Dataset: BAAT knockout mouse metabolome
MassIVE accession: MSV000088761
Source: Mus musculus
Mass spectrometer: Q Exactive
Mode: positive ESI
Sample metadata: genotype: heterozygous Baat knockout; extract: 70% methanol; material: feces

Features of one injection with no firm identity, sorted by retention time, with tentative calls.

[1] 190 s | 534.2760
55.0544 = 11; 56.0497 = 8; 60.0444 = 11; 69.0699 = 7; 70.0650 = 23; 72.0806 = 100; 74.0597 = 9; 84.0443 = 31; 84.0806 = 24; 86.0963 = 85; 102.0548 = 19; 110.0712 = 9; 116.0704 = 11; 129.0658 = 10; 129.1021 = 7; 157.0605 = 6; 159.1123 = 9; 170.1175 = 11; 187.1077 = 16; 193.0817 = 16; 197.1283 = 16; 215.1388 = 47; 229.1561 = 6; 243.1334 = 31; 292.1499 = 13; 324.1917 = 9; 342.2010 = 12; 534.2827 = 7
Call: By mass alone: 170.1175 C9H16NO2+, 102.0548 C4H8NO2+, 86.0963 C5H12N+, 84.0806 C5H10N+, 84.0443 C4H6NO+, 72.0806 C4H10N+, 70.0650 C4H8N+, 60.0444 C2H6NO+. Possible markers: 86.0963 (leucine or isoleucine immonium), 84.0806 (lysine or pipecolate immonium), 84.0443 (glutamate or glutamine fragment). Ranked ion formulas (unconfirmed): C22H40N5O10+ (score 0.26, explains 100%).

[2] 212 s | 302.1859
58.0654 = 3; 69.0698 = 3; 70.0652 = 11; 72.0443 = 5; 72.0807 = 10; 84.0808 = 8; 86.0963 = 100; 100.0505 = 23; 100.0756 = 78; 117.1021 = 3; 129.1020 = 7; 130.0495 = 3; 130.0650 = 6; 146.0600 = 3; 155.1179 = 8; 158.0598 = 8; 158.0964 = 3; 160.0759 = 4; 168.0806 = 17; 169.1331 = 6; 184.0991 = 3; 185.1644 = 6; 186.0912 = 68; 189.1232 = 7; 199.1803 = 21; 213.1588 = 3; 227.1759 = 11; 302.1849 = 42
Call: Main product ions: 186.0912 C12H12NO+, 100.0756 C5H10NO+, 100.0505 C3H6N3O+, 86.0963 C5H12N+. Tentative composition C17H24N3O2+. Estimated probability 0.52.

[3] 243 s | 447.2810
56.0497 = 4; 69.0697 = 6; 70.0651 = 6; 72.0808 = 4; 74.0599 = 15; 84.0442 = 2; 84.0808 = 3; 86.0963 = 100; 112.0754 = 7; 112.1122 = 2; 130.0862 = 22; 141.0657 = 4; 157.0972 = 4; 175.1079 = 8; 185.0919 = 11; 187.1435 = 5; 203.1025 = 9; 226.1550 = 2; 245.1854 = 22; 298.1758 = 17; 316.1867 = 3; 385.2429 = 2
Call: Assigned ions: 245.1854 C12H25N2O3+, 130.0862 C6H12NO2+, 86.0963 C5H12N+. Ion C20H39N4O7+, likely [M+H]+ of C20H38N4O7; structure open. Estimated probability 0.78.

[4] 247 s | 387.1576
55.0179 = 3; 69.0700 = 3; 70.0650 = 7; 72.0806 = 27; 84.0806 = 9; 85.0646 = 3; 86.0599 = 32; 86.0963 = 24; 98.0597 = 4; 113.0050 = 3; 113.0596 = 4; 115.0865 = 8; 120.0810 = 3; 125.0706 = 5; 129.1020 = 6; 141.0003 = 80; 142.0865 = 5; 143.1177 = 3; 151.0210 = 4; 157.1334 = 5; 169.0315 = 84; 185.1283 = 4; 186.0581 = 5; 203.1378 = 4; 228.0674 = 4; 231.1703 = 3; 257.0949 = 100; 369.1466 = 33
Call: Losses from the precursor: H2O to 369.1466. Assigned ions: 369.1466 C17H25N2O5S+, 257.0949 C11H17N2O3S+, 169.0315 C8H9O2S+, 141.0003 C6H5O2S+. Ion C17H27N2O6S+, likely [M+H]+ of C17H26N2O6S; structure open. Estimated probability 0.72.

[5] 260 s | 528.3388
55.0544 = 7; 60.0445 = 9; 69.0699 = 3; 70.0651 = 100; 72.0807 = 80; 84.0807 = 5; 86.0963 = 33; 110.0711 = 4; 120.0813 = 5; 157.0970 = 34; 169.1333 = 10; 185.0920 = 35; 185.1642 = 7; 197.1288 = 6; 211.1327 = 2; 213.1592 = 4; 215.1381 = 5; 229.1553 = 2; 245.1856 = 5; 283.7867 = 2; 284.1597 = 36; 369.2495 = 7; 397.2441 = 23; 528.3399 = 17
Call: Fragments: 284.1597 C13H22N3O4+, 72.0807 C4H10N+, 70.0651 C4H8N+. Ion C25H46N5O7+, likely [M+H]+ of C25H45N5O7; structure open. Estimated probability 0.77.

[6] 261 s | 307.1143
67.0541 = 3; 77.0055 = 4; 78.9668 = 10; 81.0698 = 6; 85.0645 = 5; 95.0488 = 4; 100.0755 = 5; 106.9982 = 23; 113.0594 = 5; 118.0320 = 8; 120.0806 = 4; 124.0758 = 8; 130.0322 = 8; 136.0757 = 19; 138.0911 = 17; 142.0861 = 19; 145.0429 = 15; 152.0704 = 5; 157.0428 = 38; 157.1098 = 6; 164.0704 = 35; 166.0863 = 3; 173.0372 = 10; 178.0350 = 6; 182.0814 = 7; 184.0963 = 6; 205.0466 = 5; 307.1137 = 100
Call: By mass alone: 152.0704 C8H10NO2+, 142.0861 C7H12NO2+, 113.0594 C6H9O2+, 100.0755 C5H10NO+, 95.0488 C6H7O+, 85.0645 C5H9O+, 81.0698 C6H9+, 67.0541 C5H7+. Ranked ion formulas (unconfirmed): C12H23N2O3S2+ (score 0.46, explains 100%).

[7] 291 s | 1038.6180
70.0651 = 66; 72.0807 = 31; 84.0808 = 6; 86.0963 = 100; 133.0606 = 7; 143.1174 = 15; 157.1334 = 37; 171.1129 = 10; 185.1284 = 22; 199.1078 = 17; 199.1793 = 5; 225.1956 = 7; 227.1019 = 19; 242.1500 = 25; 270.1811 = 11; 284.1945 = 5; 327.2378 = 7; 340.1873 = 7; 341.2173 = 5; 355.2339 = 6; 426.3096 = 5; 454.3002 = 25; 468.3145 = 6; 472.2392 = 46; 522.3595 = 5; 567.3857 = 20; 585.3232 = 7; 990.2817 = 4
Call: By mass alone: 171.1129 C8H15N2O2+, 157.1334 C8H17N2O+, 143.1174 C7H15N2O+, 86.0963 C5H12N+, 84.0808 C5H10N+, 72.0807 C4H10N+, 70.0651 C4H8N+. Possible markers: 86.0963 (leucine or isoleucine immonium), 70.0651 (proline immonium).

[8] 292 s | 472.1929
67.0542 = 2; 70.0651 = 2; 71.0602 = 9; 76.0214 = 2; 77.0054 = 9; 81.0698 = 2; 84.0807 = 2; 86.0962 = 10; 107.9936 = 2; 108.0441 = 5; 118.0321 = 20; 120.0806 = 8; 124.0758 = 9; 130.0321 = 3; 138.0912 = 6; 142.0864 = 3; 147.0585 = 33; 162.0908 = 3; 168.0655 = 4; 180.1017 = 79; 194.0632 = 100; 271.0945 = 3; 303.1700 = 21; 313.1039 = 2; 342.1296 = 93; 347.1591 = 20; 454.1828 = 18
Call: Losses from the precursor: H2O to 454.1828. Ranked ion formulas (unconfirmed): C21H34N3O5S2+ (score 0.62, explains 98%). The first would be C21H33N3O5S2 as [M+H]+. Assuming C21H34N3O5S2+: peaks explained: 342.1296 C15H24N3O2S2+, 194.0632 C10H12NOS+.

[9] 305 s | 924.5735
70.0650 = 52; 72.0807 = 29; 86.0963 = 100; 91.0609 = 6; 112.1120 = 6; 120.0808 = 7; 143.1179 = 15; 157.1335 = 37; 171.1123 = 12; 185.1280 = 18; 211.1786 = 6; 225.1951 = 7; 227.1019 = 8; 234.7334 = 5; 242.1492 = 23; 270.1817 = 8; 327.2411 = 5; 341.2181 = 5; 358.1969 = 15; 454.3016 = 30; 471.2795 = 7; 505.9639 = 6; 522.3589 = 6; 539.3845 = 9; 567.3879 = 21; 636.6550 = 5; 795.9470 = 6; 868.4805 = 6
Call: By mass alone: 171.1123 C8H15N2O2+, 157.1335 C8H17N2O+, 143.1179 C7H15N2O+, 120.0808 C8H10N+, 112.1120 C7H14N+, 86.0963 C5H12N+, 72.0807 C4H10N+, 70.0650 C4H8N+. Possible markers: 86.0963 (leucine or isoleucine immonium), 70.0650 (proline immonium).

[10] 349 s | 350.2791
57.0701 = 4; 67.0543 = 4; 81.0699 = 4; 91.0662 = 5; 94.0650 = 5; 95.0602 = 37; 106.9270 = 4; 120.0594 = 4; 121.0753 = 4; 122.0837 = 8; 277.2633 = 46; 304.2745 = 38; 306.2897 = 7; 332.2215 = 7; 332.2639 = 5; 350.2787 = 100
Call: Losses from the precursor: CO2 to 306.2897, CH2O2 to 304.2745. Main product ions: 304.2745 C19H34N3+, 277.2633 C18H33N2+, 95.0602 C5H7N2+. Ion C20H36N3O2+, likely [M+H]+ of C20H35N3O2; structure open. Class: Carboxylic acids and derivatives. Estimated probability 0.88.

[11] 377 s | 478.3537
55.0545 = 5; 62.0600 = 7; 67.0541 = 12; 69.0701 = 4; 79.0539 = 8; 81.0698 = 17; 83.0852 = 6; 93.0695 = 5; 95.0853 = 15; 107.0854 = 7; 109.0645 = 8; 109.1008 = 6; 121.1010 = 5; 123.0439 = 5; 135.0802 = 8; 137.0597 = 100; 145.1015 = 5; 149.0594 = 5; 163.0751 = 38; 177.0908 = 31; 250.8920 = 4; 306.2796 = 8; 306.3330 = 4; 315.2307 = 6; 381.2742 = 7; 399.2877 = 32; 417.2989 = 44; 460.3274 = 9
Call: By mass alone: 137.0597 C8H9O2+, 135.0802 C9H11O+, 109.0645 C7H9O+, 107.0854 C8H11+, 95.0853 C7H11+, 81.0698 C6H9+, 79.0539 C6H7+, 67.0541 C5H7+. Ranked ion formulas (unconfirmed): C28H48NO5+ (score 0.45, explains 93%). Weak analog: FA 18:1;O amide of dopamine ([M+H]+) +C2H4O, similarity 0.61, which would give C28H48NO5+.

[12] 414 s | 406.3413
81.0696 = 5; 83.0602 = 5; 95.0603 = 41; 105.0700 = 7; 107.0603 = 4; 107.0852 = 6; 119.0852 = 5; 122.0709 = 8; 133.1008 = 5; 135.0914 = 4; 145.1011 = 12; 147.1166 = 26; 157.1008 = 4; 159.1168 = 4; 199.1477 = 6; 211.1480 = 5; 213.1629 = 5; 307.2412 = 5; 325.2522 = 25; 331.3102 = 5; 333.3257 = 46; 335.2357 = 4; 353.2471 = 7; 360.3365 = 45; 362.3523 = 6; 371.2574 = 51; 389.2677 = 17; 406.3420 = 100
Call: Losses from the precursor: CO2 to 362.3523, CH2O2 to 360.3365, C2H5NO2 to 331.3102. Fragment formulas: 360.3365 C23H42N3+, 333.3257 C22H41N2+, 95.0603 C5H7N2+. Ion C24H44N3O2+, likely [M+H]+ of C24H43N3O2; structure open. Class: Carboxylic acids and derivatives. Estimated probability 0.89.
Candidates for C24H43N3O2 [M+H]+, with the chance of each: CCCCCCCCCCCCCCCCCC1NC(C(=O)O)Cc2[nH]cnc21 (in silico): 0.17 | something else: 0.83

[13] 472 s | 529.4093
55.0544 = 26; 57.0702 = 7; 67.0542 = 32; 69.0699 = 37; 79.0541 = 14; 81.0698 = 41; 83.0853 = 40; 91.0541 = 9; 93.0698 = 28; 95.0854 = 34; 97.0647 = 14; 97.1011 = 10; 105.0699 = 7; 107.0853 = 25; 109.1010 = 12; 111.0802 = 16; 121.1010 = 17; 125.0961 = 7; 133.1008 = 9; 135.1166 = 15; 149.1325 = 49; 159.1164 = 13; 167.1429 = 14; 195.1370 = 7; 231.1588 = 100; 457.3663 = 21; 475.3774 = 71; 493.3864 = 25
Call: Losses from the precursor: 3 H2O to 475.3774. Ranked ion formulas (unconfirmed): C30H57O7+ (score 0.89, explains 100%). The first would be C30H56O7 as [M+H]+. Assuming C30H57O7+: fragment formulas: 475.3774 C30H51O4+, 231.1588 C12H23O4+, 149.1325 C11H17+.

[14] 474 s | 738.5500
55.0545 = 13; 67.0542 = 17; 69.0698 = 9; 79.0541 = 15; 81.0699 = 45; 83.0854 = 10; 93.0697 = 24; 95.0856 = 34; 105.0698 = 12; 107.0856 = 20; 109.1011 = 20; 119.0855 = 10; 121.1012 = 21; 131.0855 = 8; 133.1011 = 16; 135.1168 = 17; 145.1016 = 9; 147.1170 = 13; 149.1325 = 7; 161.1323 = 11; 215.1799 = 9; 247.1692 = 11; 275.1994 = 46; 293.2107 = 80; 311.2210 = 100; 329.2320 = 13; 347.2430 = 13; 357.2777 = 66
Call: Fragments: 311.2210 C18H31O4+, 293.2107 C18H29O3+. Tentative composition C42H76NO9+. Estimated probability 0.53.

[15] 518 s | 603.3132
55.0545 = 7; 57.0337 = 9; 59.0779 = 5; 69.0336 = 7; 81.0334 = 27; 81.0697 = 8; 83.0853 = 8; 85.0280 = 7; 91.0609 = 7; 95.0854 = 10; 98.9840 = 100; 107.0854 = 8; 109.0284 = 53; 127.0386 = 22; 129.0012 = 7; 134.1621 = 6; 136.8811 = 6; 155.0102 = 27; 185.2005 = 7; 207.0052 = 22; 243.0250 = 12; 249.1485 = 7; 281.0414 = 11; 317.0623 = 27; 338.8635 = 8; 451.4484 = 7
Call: Assigned ions: 317.0623 C9H18O10P+, 207.0052 C6H8O6P+, 155.0102 C3H8O5P+, 109.0284 C6H5O2+, 98.9840 H4O4P+, 81.0334 C5H5O+. Tentative composition C26H52O13P+. Estimated probability 0.54.

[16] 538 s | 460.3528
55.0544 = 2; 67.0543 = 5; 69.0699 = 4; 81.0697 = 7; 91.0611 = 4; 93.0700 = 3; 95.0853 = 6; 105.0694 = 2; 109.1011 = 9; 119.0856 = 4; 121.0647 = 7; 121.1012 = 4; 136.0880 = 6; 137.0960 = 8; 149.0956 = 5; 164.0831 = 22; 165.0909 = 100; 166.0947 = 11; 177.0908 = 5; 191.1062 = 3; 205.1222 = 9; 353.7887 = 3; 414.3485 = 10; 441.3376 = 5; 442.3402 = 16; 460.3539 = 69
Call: Ranked ion formulas (unconfirmed): C27H46N3O3+ (score 0.89, explains 81%); C25H51NO4P+ (score 0.11, explains 85%). The first would be C27H45N3O3 as [M+H]+. Assuming C27H46N3O3+: main product ions: 414.3485 C26H44N3O+, 205.1222 C13H17O2+, 165.0909 C10H13O2+, 137.0960 C9H13O+, 121.0647 C8H9O+, 109.1011 C8H13+.
